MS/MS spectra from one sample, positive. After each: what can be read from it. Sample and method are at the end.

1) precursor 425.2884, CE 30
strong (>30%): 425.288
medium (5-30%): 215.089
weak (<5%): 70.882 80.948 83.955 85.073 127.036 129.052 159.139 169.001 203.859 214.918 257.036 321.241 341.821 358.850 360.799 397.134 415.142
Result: Tentative composition C22H42NaO6+. This scan alone may not settle the call.
Assigned peaks: 127.036 C4H8NaO3+; 129.052 C4H10NaO3+; 159.139 C9H19O2+; 215.089 C8H16NaO5+; 321.241 C18H34NaO3+; 425.288 C22H42NaO6+ precursor

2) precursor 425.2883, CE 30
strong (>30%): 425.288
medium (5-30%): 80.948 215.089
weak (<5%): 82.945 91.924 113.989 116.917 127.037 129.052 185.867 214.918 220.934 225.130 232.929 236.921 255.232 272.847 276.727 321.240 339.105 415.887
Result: Tentative composition C22H42NaO6+. This scan alone may not settle the call.
Assigned peaks: 127.037 C4H8NaO3+; 129.052 C4H10NaO3+; 215.089 C8H16NaO5+; 255.232 C16H31O2+; 321.240 C18H34NaO3+; 425.288 C22H42NaO6+ precursor

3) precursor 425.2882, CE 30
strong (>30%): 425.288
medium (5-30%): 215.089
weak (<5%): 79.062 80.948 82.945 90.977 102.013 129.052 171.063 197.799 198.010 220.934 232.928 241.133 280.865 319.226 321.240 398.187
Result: Tentative composition C22H42NaO6+. This scan alone may not settle the call.

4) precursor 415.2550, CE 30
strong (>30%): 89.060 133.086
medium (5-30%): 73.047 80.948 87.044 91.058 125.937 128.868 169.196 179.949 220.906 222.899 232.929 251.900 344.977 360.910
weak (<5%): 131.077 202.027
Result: [M+H]+ of C18H38O10, probably Nonaethylene glycol, OCCOCCOCCOCCOCCOCCOCCOCCOCCO. This scan alone may not settle the call.
Assigned peaks: 87.044 C4H7O2+; 89.060 C4H9O2+; 133.086 C6H13O3+; 169.196 C12H25+
Candidates for C18H38O10 [M+H]+, with the chance of each: Nonaethylene glycol, OCCOCCOCCOCCOCCOCCOCCOCCOCCO (0.78); other (0.22)

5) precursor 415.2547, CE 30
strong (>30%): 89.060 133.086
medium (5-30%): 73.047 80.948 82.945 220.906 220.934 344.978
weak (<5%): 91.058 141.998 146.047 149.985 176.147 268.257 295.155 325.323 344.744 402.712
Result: [M+H]+ of C18H38O10, probably Nonaethylene glycol, OCCOCCOCCOCCOCCOCCOCCOCCOCCO.
Assigned peaks: 89.060 C4H9O2+; 133.086 C6H13O3+
Candidates for C18H38O10 [M+H]+, with the chance of each: Nonaethylene glycol, OCCOCCOCCOCCOCCOCCOCCOCCOCCO (0.83); other (0.17)

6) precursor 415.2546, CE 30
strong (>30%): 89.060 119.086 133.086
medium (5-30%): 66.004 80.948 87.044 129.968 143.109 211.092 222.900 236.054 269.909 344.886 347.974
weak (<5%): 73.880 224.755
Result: [M+H]+ of C18H38O10, probably Nonaethylene glycol, OCCOCCOCCOCCOCCOCCOCCOCCOCCO. This scan alone may not settle the call.
Assigned peaks: 87.044 C4H7O2+; 89.060 C4H9O2+; 119.086 C9H11+; 133.086 C6H13O3+
Candidates for C18H38O10 [M+H]+, with the chance of each: Nonaethylene glycol, OCCOCCOCCOCCOCCOCCOCCOCCOCCO (0.78); other (0.22)

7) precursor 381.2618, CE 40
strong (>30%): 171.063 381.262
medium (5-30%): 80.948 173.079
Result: Candidate ion formulas, none certain: C20H38NaO5+, score 0.09.

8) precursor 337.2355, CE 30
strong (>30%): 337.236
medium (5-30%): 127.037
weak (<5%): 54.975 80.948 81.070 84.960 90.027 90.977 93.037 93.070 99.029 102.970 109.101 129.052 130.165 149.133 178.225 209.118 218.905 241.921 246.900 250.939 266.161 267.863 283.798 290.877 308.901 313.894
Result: Tentative composition C18H34NaO4+.

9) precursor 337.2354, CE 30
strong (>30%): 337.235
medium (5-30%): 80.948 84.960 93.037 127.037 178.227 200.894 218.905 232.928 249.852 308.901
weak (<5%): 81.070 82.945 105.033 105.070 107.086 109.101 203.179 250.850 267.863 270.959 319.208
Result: [M+Na]+ of C18H34O4; a weak lead is Dibutyl sebacate, CCCCOC(=O)CCCCCCCCC(=O)OCCCC or something close to it.

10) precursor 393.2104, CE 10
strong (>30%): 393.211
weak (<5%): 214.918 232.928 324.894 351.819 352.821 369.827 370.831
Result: Ion formula C16H34NaO9+; adduct and structure open. This ion alone may not settle the call.

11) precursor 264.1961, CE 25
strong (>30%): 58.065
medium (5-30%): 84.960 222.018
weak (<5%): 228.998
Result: [M+H]+ of C16H25NO2; a weak lead is Tramadol, COc1cccc(C2(O)CCCCC2CN(C)C)c1 or something close to it.
Assigned peaks: 58.065 C3H8N+
Candidates for C16H25NO2 [M+H]+, with the chance of each: Tramadol, COc1cccc(C2(O)CCCCC2CN(C)C)c1 (0.33); Desvenlafaxine, CN(C)CC(c1ccc(O)cc1)C1(O)CCCCC1 (0.12); CC1CCCC(CN(C)C)C1(O)c1cccc(O)c1 (0.04); other (0.51)

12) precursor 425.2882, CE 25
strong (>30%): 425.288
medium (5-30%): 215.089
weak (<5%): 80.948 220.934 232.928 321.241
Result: Tentative composition C22H42NaO6+. This scan alone may not settle the call.
Assigned peaks: 215.089 C8H16NaO5+; 321.241 C18H34NaO3+; 425.288 C22H42NaO6+ precursor

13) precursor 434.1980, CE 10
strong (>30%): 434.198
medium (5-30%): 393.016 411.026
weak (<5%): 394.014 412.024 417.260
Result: Ion formula C21H33NNaO5S+; adduct and structure open. This scan alone may not settle the call.

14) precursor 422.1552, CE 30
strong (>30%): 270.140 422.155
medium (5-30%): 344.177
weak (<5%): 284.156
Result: [M+H]+ of C20H24FN3O4S; a weak lead is CC(C)c1nc(N(C)S(C)(=O)=O)nc(-c2ccc(F)cc2)c1C=CC1OCCO1 or something close to it.
Assigned peaks: 270.140 C16H17FN3+; 284.156 C17H19FN3+; 344.177 C19H23FN3O2+ (CH2O2S lost); 422.155 C20H25FN3O4S+ precursor

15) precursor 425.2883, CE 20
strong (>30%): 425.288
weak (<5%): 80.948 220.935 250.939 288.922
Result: Tentative composition C22H42NaO6+. This scan alone may not settle the call.

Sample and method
Source given for the study: Homo sapiens
Data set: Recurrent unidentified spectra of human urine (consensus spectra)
